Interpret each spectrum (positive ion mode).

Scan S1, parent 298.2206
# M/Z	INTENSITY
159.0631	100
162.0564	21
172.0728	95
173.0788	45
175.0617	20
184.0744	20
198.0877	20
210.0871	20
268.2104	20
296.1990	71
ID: Ion C20H28NO+, likely [M+H]+ of C20H27NO; structure open. Eluted at 4.2 min.

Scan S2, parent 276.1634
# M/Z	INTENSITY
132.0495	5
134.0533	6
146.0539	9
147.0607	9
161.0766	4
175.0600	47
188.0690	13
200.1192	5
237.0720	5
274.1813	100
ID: Best ion formula, uncertain: C16H22NO3+. A better scan would help confirm this. Much of the strong signal is not assigned to this ion. Eluted at 4.7 min.

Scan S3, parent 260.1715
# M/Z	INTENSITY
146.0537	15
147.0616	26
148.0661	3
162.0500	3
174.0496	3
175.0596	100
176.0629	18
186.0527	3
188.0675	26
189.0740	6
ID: Probably not a sample metabolite as such: calcium adduct ion, CaC15H26N+. A better scan would help confirm this. Eluted at 4.2 min.

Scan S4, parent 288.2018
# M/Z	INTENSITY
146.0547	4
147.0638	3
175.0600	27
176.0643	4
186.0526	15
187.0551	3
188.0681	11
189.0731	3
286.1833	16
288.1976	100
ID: Probably not a sample metabolite as such: calcium adduct ion, CaC17H30N+. Eluted at 4.7 min.

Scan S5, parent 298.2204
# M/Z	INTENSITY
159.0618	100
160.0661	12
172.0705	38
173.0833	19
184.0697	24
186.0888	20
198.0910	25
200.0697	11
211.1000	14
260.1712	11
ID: Best ion formula, uncertain: C20H28NO+. A better scan would help confirm this. Eluted at 4.2 min.

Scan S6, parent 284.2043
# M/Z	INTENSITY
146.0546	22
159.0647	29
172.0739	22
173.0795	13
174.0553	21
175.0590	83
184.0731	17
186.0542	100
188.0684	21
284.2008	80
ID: Best ion formula, uncertain: C19H26NO+. A better scan would help confirm this. Much of the strong signal is not assigned to this ion. Eluted at 4.5 min.

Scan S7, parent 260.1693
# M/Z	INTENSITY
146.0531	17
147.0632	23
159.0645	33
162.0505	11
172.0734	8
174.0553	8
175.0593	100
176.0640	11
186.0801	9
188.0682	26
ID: Probably not a sample metabolite as such: calcium adduct ion, CaC15H26N+. A better scan would help confirm this. Eluted at 3.6 min.

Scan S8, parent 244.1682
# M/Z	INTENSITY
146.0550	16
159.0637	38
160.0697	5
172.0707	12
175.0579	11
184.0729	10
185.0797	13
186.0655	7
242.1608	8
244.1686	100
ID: Best ion formula, uncertain: C16H22NO+. Eluted at 3.6 min.

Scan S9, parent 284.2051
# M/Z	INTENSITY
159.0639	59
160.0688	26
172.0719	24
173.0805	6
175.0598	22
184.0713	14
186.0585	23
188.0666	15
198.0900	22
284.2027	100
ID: Probably not a sample metabolite as such: calcium adduct ion, CaC15H32O2+. A better scan would help confirm this. Eluted at 4.5 min.

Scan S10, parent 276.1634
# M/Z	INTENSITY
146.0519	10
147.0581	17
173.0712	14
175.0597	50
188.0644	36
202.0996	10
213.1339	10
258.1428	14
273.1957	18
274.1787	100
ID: Best ion formula, uncertain: C16H22NO3+. A better scan would help confirm this. Much of the strong signal is not assigned to this ion. Eluted at 3.6 min.

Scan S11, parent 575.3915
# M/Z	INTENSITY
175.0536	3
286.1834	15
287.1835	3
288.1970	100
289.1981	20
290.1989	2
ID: Best ion formula, uncertain: C36H51N2O4+. Another ion of the same compound would help confirm this. Eluted at 4.6 min.
Fragment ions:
  288.1970 = C18H26NO2+
  286.1834 = C18H24NO2+

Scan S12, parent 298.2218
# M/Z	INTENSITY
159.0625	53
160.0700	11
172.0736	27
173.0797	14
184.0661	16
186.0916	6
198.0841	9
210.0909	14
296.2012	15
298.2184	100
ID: Ion C20H28NO+, likely [M+H]+ of C20H27NO; structure open. Eluted at 4.3 min.

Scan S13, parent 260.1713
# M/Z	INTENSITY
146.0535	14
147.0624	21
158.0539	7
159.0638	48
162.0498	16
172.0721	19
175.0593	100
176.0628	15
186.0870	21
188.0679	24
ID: Probably not a sample metabolite as such: calcium adduct ion, CaC15H26N+. Eluted at 4.0 min.

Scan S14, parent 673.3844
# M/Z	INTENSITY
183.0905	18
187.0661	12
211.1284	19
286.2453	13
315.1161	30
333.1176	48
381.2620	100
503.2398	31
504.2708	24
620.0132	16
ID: Best ion formula, uncertain: C32H58NaO13+. A better scan would help confirm this. Eluted at 4.6 min.
Fragment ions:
  211.1284 = C10H20NaO3+
Candidates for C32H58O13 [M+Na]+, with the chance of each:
  Rha-Rha-C10-C10, CCCCCCCC(CC(=O)O)OC(=O)CC(CCCCCCC)OC1OC(C)C(O)C(O)C1OC1OC(C)C(O)C(O)C1O (0.28)
  CCCCCCCC(CC(=O)O)OC(=O)CC(CCCCCCC)OC1OC(C)C(O)C(OC2OC(C)C(O)C(O)C2O)C1O (0.07)
  CCCCCC(C)C(CC(=O)O)OC(=O)CC(OC1OC(C)C(O)C(O)C1OC1OC(C)C(O)C(O)C1O)C(C)CCCCC (0.05)
  other (0.60)

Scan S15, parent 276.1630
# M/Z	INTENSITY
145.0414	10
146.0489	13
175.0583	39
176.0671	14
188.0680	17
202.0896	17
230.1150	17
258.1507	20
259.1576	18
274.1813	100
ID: Best ion formula, uncertain: C16H22NO3+. A better scan would help confirm this. Much of the strong signal is not assigned to this ion. Eluted at 3.6 min.

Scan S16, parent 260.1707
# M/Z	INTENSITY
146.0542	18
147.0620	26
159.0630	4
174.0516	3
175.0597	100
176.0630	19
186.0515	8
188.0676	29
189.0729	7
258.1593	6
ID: Probably not a sample metabolite as such: calcium adduct ion, CaC15H26N+. A better scan would help confirm this. Eluted at 4.1 min.

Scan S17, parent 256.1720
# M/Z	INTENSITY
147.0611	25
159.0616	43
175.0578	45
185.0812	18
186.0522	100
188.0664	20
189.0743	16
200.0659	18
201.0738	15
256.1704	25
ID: Best ion formula, uncertain: C17H22NO+. A better scan would help confirm this. Much of the strong signal is not assigned to this ion. Eluted at 4.1 min.

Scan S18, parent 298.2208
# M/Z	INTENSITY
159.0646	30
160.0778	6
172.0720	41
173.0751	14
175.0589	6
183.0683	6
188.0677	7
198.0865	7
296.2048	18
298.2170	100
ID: Best ion formula, uncertain: C20H28NO+. Much of the strong signal is not assigned to this ion. Eluted at 4.3 min.

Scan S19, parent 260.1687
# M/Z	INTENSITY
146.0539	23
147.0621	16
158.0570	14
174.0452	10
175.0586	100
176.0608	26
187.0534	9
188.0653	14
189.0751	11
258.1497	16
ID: Probably not a sample metabolite as such: calcium adduct ion, CaC15H26N+. A better scan would help confirm this. Eluted at 4.6 min.

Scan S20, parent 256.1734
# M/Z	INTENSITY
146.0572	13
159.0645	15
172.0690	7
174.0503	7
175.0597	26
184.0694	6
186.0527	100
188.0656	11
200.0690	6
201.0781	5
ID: Probably not a sample metabolite as such: calcium adduct ion, CaC13H28O2+. Eluted at 4.3 min.

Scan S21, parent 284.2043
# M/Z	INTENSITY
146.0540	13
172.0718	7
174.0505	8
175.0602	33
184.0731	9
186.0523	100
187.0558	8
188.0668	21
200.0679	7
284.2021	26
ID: Probably not a sample metabolite as such: calcium adduct ion, CaC13H30N3O+. Eluted at 4.7 min.

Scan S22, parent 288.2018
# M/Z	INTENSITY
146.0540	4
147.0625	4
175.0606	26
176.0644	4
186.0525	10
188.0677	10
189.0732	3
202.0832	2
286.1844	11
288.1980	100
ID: Probably not a sample metabolite as such: calcium adduct ion, CaC17H30N+. Eluted at 4.7 min.

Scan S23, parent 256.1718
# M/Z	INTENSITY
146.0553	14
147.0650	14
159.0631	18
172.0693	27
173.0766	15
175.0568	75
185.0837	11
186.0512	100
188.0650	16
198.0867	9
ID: Best ion formula, uncertain: C17H22NO+. A better scan would help confirm this. Much of the strong signal is not assigned to this ion. Eluted at 4.1 min.

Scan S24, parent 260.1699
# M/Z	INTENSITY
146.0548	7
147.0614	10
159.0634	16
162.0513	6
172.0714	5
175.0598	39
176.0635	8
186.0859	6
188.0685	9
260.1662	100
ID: Probably not a sample metabolite as such: calcium adduct ion, CaC15H26N+. A better scan would help confirm this. Eluted at 3.9 min.

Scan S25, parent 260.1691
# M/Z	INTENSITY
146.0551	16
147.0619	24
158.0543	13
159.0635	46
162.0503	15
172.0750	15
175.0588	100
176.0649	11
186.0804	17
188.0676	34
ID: Probably not a sample metabolite as such: calcium adduct ion, CaC15H26N+. A better scan would help confirm this. Eluted at 3.7 min.

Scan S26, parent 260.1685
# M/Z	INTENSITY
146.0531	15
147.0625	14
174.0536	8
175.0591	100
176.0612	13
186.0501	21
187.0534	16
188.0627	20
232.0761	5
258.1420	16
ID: Probably not a sample metabolite as such: calcium adduct ion, CaC15H26N+. A better scan would help confirm this. Eluted at 4.6 min.

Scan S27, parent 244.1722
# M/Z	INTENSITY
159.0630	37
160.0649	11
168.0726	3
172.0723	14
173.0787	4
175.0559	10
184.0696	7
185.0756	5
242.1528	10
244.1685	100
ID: Best ion formula, uncertain: C16H22NO+. A better scan would help confirm this. Eluted at 3.8 min.

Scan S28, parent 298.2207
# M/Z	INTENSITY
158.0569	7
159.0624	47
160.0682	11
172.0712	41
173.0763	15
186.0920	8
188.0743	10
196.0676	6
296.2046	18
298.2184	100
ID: Ion C20H28NO+, likely [M+H]+ of C20H27NO; structure open. Much of the strong signal is not assigned to this ion. Eluted at 4.4 min.

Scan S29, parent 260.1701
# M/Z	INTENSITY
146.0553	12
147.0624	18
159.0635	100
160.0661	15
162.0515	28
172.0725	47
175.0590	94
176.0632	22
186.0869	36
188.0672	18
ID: Probably not a sample metabolite as such: calcium adduct ion, CaC15H26N+. Eluted at 3.8 min.

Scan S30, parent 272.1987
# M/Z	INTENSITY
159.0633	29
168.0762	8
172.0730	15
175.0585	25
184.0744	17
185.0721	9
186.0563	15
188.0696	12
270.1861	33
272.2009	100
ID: Probably not a sample metabolite as such: magnesium adduct ion, MgC13H27N3Na+. A better scan would help confirm this. Eluted at 4.7 min.

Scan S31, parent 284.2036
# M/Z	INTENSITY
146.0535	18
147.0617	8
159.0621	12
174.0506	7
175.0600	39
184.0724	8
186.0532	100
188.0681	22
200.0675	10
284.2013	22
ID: Best ion formula, uncertain: C19H26NO+. A better scan would help confirm this. Much of the strong signal is not assigned to this ion. Eluted at 4.7 min.

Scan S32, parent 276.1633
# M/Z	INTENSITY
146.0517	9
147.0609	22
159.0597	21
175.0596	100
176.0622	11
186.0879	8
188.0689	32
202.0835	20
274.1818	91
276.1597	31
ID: Best ion formula, uncertain: C16H22NO3+. A better scan would help confirm this. Much of the strong signal is not assigned to this ion. Eluted at 4.0 min.

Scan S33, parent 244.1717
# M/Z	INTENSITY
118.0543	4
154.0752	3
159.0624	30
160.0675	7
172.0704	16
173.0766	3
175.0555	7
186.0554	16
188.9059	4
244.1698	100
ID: Best ion formula, uncertain: C16H22NO+. A better scan would help confirm this. Eluted at 4.0 min.

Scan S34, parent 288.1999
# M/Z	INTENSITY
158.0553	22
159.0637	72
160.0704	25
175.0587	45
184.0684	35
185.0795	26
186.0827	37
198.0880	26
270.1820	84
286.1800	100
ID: Best ion formula, uncertain: C18H26NO2+. A better scan would help confirm this. Eluted at 3.7 min.

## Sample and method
Source: Pseudomonas aeruginosa
MS platform: microTOF LC
Run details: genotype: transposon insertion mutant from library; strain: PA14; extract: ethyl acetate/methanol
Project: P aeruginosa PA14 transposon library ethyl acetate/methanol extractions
